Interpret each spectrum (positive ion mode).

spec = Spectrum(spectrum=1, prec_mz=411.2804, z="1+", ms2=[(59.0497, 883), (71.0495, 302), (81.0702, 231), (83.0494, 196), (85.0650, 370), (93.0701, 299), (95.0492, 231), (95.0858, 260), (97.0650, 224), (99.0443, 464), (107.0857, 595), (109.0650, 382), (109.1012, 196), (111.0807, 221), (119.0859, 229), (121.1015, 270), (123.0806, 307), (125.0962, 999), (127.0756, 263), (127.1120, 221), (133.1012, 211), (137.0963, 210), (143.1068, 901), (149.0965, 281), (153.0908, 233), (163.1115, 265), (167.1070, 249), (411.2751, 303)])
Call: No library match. No formula scored well. Low-mass fragments fit 149.0965 C10H13O+, 137.0963 C9H13O+, 127.1120 C8H15O+, 127.0756 C7H11O2+, 119.0859 C9H11+, 111.0807 C7H11O+, 109.1012 C8H13+, 107.0857 C8H11+, 99.0443 C5H7O2+, 97.0650 C6H9O+, 95.0858 C7H11+, 93.0701 C7H9+, 85.0650 C5H9O+, 83.0494 C5H7O+, 81.0702 C6H9+, 71.0495 C4H7O+, 59.0497 C3H7O+. Retention 3.4 min.

spec = Spectrum(spectrum=2, prec_mz=391.2101, z="1+", ms2=[(57.0704, 61, "C4H9+"), (71.0859, 86, "C5H11+"), (81.0701, 22, "C6H9+"), (99.0441, 34, "C5H7O2+"), (107.0854, 27, "C8H11+"), (109.0652, 26, "C7H9O+"), (111.0439, 23, "C6H7O2+"), (123.0805, 25), (125.0962, 54), (149.0235, 537, "C8H5O3+"), (153.0912, 26, "C9H13O2+"), (167.0343, 55, "C8H7O4+"), (189.1122, 28, "C9H17O4+"), (227.1279, 59, "C12H19O4+"), (235.0944, 64, "C11H16NaO4+"), (251.1256, 188, "C12H20NaO4+"), (373.1946, 58), (391.2101, 999, "precursor")])
Call: Likely formula C20H32O6 ([M+Na]+, ion C20H32NaO6+). Estimated probability 0.75. Retention 3.4 min.

spec = Spectrum(spectrum=3, prec_mz=367.2140, z="1+", ms2=[(71.0496, 67, "C4H7O+"), (81.0702, 102, "C6H9+"), (93.0700, 89, "C7H9+"), (95.0495, 68, "C6H7O+"), (95.0857, 104, "C7H11+"), (97.0650, 68, "C6H9O+"), (99.0442, 348, "C5H7O2+"), (105.0701, 79, "C8H9+"), (107.0856, 121, "C8H11+"), (109.0651, 108, "C7H9O+"), (111.0809, 64, "C7H11O+"), (119.0856, 78, "C9H11+"), (123.0805, 119), (125.0602, 61, "C7H9O2+"), (125.0961, 85), (127.0759, 61, "C7H11O2+"), (133.1016, 63), (137.0969, 61, "C9H13O+"), (149.0965, 90, "C10H13O+"), (151.1115, 59, "C10H15O+"), (163.1120, 61, "C11H15O+"), (165.0908, 132, "C10H13O2+"), (167.1068, 60, "C10H15O2+"), (183.1015, 77, "C10H15O3+"), (267.1561, 67), (331.1903, 88, "C20H27O4+ loss of 2 H2O"), (349.2010, 128, "C20H29O5+ loss of H2O"), (367.2125, 999, "precursor")])
Call: Likely formula C20H30O6 ([M+H]+, ion C20H31O6+). Estimated probability 0.82. Retention 3.4 min.

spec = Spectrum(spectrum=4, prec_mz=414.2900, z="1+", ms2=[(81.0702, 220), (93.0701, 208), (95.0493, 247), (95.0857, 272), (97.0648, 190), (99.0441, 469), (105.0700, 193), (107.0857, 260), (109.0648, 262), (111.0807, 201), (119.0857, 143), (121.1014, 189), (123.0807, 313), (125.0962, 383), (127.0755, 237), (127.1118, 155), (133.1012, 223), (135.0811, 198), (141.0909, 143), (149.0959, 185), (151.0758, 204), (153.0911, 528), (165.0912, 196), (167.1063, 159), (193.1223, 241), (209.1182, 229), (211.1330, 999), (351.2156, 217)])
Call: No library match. No formula scored well. Low-mass fragments fit 135.0811 C9H11O+, 119.0857 C9H11+, 111.0807 C7H11O+, 107.0857 C8H11+, 105.0700 C8H9+, 95.0857 C7H11+, 93.0701 C7H9+, 81.0702 C6H9+. Retention 3.4 min.

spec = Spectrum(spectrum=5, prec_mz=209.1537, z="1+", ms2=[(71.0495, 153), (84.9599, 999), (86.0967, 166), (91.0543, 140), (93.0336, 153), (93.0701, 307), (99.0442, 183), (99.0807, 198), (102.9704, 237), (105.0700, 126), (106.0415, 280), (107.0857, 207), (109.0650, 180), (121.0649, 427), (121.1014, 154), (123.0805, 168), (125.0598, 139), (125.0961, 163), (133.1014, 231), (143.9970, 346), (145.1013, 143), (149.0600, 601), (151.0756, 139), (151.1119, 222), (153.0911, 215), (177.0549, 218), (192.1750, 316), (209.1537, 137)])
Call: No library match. No formula scored well. Neutral losses: C4H8 to 153.0911. Low-mass fragments fit 109.0650 C7H9O+, 107.0857 C8H11+, 105.0700 C8H9+, 99.0807 C6H11O+, 93.0701 C7H9+, 91.0543 C7H7+, 86.0967 C5H12N+, 71.0495 C4H7O+. Retention 3.5 min.

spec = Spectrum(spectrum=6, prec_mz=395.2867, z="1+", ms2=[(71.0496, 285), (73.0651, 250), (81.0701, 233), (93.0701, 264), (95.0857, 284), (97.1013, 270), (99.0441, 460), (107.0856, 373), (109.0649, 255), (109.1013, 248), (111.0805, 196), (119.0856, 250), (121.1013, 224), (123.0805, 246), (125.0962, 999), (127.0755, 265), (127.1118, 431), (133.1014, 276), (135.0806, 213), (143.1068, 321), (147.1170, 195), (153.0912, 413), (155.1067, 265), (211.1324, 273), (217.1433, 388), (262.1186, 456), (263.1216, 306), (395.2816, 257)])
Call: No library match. No formula scored well. Low-mass fragments fit 147.1170 C11H15+, 119.0856 C9H11+, 109.1013 C8H13+, 107.0856 C8H11+, 97.1013 C7H13+, 95.0857 C7H11+, 93.0701 C7H9+, 81.0701 C6H9+, 73.0651 C4H9O+, 71.0496 C4H7O+. Retention 3.6 min.

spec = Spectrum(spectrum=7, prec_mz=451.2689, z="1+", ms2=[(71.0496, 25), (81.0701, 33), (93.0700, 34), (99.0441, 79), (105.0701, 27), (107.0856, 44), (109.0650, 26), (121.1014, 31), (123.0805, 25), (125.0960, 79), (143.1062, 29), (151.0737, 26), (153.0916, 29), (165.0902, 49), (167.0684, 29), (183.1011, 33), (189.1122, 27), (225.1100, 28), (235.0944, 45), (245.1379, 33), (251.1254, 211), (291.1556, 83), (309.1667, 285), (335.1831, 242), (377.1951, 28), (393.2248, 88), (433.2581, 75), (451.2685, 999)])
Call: Tentative composition C25H39O7+. This scan alone may not settle the call. Retention 3.7 min.

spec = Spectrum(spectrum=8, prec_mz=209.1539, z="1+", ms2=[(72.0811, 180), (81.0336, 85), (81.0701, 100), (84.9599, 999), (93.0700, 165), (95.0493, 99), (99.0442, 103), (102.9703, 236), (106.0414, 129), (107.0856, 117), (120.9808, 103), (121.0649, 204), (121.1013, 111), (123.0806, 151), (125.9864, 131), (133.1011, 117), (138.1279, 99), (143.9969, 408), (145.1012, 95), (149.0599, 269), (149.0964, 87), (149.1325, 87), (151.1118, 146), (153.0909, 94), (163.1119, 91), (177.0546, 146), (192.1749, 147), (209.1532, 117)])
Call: Tentative composition C13H21O2+. Much of the strong signal is not assigned to this ion. Retention 3.7 min.

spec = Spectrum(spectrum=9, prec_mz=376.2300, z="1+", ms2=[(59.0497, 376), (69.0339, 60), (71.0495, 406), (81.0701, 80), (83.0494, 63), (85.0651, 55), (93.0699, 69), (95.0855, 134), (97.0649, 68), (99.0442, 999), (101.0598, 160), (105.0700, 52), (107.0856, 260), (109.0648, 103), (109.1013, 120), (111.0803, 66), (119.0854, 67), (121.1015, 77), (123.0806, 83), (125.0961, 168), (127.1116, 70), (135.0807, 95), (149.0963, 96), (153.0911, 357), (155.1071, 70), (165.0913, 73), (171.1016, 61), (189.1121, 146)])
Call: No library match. Formula candidates: C22H34NO2S+ (95% of fragment height). Low-mass fragments fit 155.1071 C9H15O2+, 119.0854 C9H11+, 109.1013 C8H13+, 107.0856 C8H11+, 105.0700 C8H9+, 95.0855 C7H11+, 93.0699 C7H9+, 85.0651 C5H9O+, 83.0494 C5H7O+, 81.0701 C6H9+, 71.0495 C4H7O+, 69.0339 C4H5O+, 59.0497 C3H7O+. Retention 3.7 min.

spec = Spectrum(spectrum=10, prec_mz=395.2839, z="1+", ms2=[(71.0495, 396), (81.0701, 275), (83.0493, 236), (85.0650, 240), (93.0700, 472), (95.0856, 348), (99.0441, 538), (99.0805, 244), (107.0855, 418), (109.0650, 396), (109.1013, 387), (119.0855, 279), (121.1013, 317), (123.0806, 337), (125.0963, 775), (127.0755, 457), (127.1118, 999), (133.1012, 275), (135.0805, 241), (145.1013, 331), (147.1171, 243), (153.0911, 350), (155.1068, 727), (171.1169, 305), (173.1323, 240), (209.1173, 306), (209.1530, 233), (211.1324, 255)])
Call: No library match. No formula scored well. Low-mass fragments fit 173.1323 C13H17+, 171.1169 C13H15+, 147.1171 C11H15+, 145.1013 C11H13+, 119.0855 C9H11+, 109.1013 C8H13+, 107.0855 C8H11+, 95.0856 C7H11+, 93.0700 C7H9+, 85.0650 C5H9O+, 81.0701 C6H9+, 71.0495 C4H7O+. Retention 3.8 min.

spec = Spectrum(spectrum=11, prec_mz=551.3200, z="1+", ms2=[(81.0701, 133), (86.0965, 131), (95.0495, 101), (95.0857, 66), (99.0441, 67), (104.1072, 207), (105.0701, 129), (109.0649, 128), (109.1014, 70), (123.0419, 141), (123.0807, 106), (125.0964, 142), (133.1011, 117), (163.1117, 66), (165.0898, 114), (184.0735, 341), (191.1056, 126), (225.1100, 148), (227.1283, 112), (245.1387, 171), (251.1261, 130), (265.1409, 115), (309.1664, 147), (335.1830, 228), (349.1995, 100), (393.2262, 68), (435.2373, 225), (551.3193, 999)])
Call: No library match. No formula scored well. Low-mass fragments fit 109.1014 C8H13+, 105.0701 C8H9+, 104.1072 C5H14NO+, 95.0857 C7H11+, 95.0495 C6H7O+, 86.0965 C5H12N+, 81.0701 C6H9+. Retention 3.9 min.

spec = Spectrum(spectrum=12, prec_mz=367.2107, z="1+", ms2=[(71.0495, 245, "C4H7O+"), (81.0702, 187, "C6H9+"), (89.0600, 147, "C4H9O2+"), (95.0855, 253, "C7H11+"), (99.0443, 336, "C5H7O2+"), (99.0808, 164, "C6H11O+"), (107.0856, 261, "C8H11+"), (109.0649, 150, "C7H9O+"), (111.0805, 167, "C7H11O+"), (119.0858, 155, "C9H11+"), (121.1012, 155), (123.0805, 174), (125.0963, 174), (133.1013, 163), (135.0806, 145, "C9H11O+"), (149.0963, 192, "C10H13O+"), (155.1434, 218, "C10H19O+"), (163.1120, 152, "C11H15O+"), (167.1069, 149, "C10H15O2+"), (183.1021, 135, "C10H15O3+"), (205.1229, 180, "C13H17O2+"), (209.1173, 137, "C12H17O3+"), (251.1254, 228), (267.1581, 149, "C15H23O4+"), (275.2004, 174, "C18H27O2+ loss of C2H4O4"), (331.1913, 141, "C20H27O4+ loss of 2 H2O"), (349.2015, 223, "C20H29O5+ loss of H2O"), (367.2099, 999, "precursor")])
Call: Tentative composition C20H31O6+. This scan alone may not settle the call. Estimated probability 0.81. Retention 3.9 min.

spec = Spectrum(spectrum=13, prec_mz=349.2009, z="1+", ms2=[(67.0547, 68, "C5H7+"), (71.0496, 74, "C4H7O+"), (81.0701, 80, "C6H9+"), (85.0650, 106, "C5H9O+"), (93.0701, 85, "C7H9+"), (95.0857, 126, "C7H11+"), (99.0443, 112, "C5H7O2+"), (105.0702, 64, "C8H9+"), (107.0857, 101, "C8H11+"), (109.0649, 99, "C7H9O+"), (109.1013, 102, "C8H13+"), (111.0807, 59, "C7H11O+"), (119.0857, 64, "C9H11+"), (121.1011, 66), (123.0807, 89), (125.0962, 83), (135.0807, 70, "C9H11O+"), (137.0961, 61, "C9H13O+"), (139.0757, 56, "C8H11O2+"), (145.1013, 62, "C11H13+"), (147.1173, 60, "C11H15+"), (155.1065, 76, "C9H15O2+"), (165.0912, 79, "C10H13O2+"), (173.1173, 105, "C9H17O3+"), (183.1019, 82, "C10H15O3+"), (285.1852, 57, "C19H25O2+ loss of CH2O2 + H2O"), (331.1889, 86, "C20H27O4+ loss of H2O"), (349.1994, 999, "precursor")])
Call: Composition C20H29O5+; not identified further. This scan alone may not settle the call. Estimated probability 0.94. Retention 3.9 min.

spec = Spectrum(spectrum=14, prec_mz=333.2054, z="1+", ms2=[(60.0450, 94), (81.0702, 115, "C6H9+"), (93.0702, 95, "C7H9+"), (95.0857, 133, "C7H11+"), (105.0700, 83, "C8H9+"), (107.0856, 127, "C8H11+"), (109.0651, 81, "C7H9O+"), (109.1013, 106, "C8H13+"), (119.0857, 92, "C9H11+"), (121.0650, 86, "C8H9O+"), (121.1014, 67), (127.0756, 91, "C7H11O2+"), (133.1010, 76), (135.0806, 67, "C9H11O+"), (135.1168, 78, "C10H15+"), (137.0599, 78, "C8H9O2+"), (145.1012, 89, "C11H13+"), (149.0963, 68, "C10H13O+"), (159.1165, 102, "C12H15+"), (213.1276, 60, "C15H17O+"), (231.1379, 131, "C15H19O2+"), (269.1904, 202, "C19H25O+ loss of CH2O2 + H2O"), (277.1433, 65, "C16H21O4+ loss of C4H8"), (279.2320, 72), (287.2003, 106, "C19H27O2+ loss of CH2O2"), (297.1845, 165, "C20H25O2+ loss of 2 H2O"), (315.1953, 267, "C20H27O3+ loss of H2O"), (333.2044, 999, "precursor")])
Call: Likely formula C20H28O4 ([M+H]+, ion C20H29O4+). Estimated probability 0.82. Retention 3.9 min.
Possible structures for C20H28O4 [M+H]+ (probability): CC(C)(O)c1ccc2c(c1)C(O)CC1C(C)(C(=O)O)CCCC21C 10%; not listed 90%

spec = Spectrum(spectrum=15, prec_mz=321.2060, z="1+", ms2=[(71.0496, 264, "C4H7O+"), (71.0858, 318, "C5H11+"), (81.0702, 428, "C6H9+"), (87.0443, 237, "C4H7O2+"), (93.0700, 311, "C7H9+"), (95.0492, 248, "C6H7O+"), (95.0857, 408, "C7H11+"), (97.0650, 244, "C6H9O+"), (99.0443, 339, "C5H7O2+"), (99.0806, 394, "C6H11O+"), (107.0857, 427, "C8H11+"), (109.0648, 419, "C7H9O+"), (109.1016, 263, "C8H13+"), (121.1012, 259), (123.0806, 341), (125.0961, 439), (135.0806, 396, "C9H11O+"), (137.0962, 304, "C9H13O+"), (139.0757, 289, "C8H11O2+"), (149.0963, 276, "C10H13O+"), (153.0913, 584, "C9H13O2+"), (155.1066, 256, "C9H15O2+"), (155.1431, 999, "C10H19O+"), (161.0961, 244, "C11H13O+"), (165.0914, 327, "C10H13O2+"), (259.1688, 247, "C17H23O2+ loss of C2H6O2"), (287.1641, 431, "C18H23O3+ loss of CH6O"), (305.1741, 500, "C18H25O4+ loss of CH4")])
Call: Likely formula C19H28O4 ([M+H]+, ion C19H29O4+). Estimated probability 0.74. Retention 3.9 min.

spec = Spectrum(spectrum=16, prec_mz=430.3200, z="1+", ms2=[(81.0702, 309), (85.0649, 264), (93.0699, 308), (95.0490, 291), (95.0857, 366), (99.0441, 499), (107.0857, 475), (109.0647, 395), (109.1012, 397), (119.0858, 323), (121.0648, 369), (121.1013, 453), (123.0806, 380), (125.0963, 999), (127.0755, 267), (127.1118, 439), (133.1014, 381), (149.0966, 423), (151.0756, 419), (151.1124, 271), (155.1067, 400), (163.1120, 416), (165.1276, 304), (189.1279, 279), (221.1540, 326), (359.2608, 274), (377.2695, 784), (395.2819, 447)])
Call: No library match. No formula scored well. Neutral losses: H2O + NH3 to 395.2819. Low-mass fragments fit 151.1124 C10H15O+, 149.0966 C10H13O+, 119.0858 C9H11+, 109.1012 C8H13+, 107.0857 C8H11+, 95.0857 C7H11+, 93.0699 C7H9+, 81.0702 C6H9+. Retention 4.0 min.

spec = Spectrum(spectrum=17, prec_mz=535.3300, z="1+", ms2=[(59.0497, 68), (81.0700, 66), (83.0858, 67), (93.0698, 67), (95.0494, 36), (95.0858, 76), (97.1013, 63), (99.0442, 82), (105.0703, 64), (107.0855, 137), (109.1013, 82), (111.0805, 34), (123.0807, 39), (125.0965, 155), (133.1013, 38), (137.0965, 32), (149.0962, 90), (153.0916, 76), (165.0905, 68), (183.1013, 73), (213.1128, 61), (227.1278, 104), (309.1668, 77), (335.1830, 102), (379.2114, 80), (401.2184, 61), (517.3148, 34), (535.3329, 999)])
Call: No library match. No formula scored well. Low-mass fragments fit 137.0965 C9H13O+, 109.1013 C8H13+, 107.0855 C8H11+, 105.0703 C8H9+, 97.1013 C7H13+, 95.0858 C7H11+, 95.0494 C6H7O+, 93.0698 C7H9+, 83.0858 C6H11+, 81.0700 C6H9+, 59.0497 C3H7O+. Retention 4.0 min.

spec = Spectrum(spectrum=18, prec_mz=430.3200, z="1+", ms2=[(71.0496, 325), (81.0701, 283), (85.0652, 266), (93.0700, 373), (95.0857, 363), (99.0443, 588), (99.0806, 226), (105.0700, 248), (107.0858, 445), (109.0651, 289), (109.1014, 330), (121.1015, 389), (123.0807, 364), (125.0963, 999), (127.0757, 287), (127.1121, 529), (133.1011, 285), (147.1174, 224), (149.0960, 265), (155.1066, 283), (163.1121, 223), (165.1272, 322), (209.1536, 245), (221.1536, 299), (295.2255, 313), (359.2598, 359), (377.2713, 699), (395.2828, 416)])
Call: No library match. No formula scored well. Neutral losses: H2O + NH3 to 395.2828. Low-mass fragments fit 163.1121 C11H15O+, 147.1174 C11H15+, 127.1121 C8H15O+, 127.0757 C7H11O2+, 109.1014 C8H13+, 109.0651 C7H9O+, 107.0858 C8H11+, 105.0700 C8H9+, 99.0443 C5H7O2+, 95.0857 C7H11+, 93.0700 C7H9+, 85.0652 C5H9O+, 81.0701 C6H9+, 71.0496 C4H7O+. Retention 4.1 min.

spec = Spectrum(spectrum=19, prec_mz=450.2700, z="1+", ms2=[(55.0549, 120, "C4H7+"), (67.0547, 120, "C5H7+"), (81.0702, 114, "C6H9+"), (83.0857, 128, "C6H11+"), (93.0701, 139, "C7H9+"), (95.0857, 119, "C7H11+"), (97.1015, 313, "C7H13+"), (99.0442, 197, "C5H7O2+"), (105.0700, 533, "C8H9+"), (107.0856, 285, "C8H11+"), (109.0651, 114, "C7H9O+"), (109.1011, 155, "C8H13+"), (121.0650, 385, "C8H9O+"), (123.0805, 142), (125.0963, 583), (135.0803, 138, "C9H11O+"), (153.0913, 146, "C9H13O2+"), (164.1072, 602, "C10H14NO+"), (165.0912, 190, "C10H13O2+"), (171.1018, 152, "C9H15O3+"), (189.1122, 553, "C9H17O4+"), (193.1201, 112), (227.1281, 999, "C12H19O4+"), (245.1382, 609, "C12H21O5+"), (264.1962, 279), (306.2058, 230, "C18H28NO3+"), (397.2223, 231, "C21H33O7+ loss of 2 H2O + NH3"), (415.2332, 643, "C21H35O8+ loss of H2O + NH3")])
Call: Composition C21H40NO9+; not identified further. Likely class: Glycerolipids. This scan alone may not settle the call. Estimated probability 0.94. Retention 4.1 min.

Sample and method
Organism: Homo sapiens
Instrument: Q Exactive
Material: vagina
Method: C18 positive ESI, Q Exactive
Extract: ethanol-water (9:1)
Clinical group: healthy
Project: Amerindians UrbanizationGradient
